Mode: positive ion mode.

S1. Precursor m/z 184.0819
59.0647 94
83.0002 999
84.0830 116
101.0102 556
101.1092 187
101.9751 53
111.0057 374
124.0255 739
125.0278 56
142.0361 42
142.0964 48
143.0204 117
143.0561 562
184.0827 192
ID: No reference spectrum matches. Formula: undetermined. RT 13.3 min.

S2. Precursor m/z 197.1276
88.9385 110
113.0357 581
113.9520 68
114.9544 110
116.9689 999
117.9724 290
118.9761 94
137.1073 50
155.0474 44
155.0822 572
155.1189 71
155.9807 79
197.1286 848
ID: Best ion formula, uncertain: C10H17N2O2+. This ion alone may not settle the call. RT 13.4 min.

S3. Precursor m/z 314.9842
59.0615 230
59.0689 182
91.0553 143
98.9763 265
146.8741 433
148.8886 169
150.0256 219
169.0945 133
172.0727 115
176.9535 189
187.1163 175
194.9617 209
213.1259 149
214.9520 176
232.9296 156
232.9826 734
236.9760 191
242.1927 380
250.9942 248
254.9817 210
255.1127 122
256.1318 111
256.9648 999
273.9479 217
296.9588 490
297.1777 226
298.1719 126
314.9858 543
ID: Reads as inorganic or metal-containing ion. RT 13.8 min.

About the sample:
Sample origin: Homo sapiens
Method: QTOF positive mode
Material: white subcutaneous adipose tissue
Project: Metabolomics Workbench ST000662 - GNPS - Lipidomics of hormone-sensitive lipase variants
Keywords: Metabolomics Workbench, ST000662, MS analysis
Accession: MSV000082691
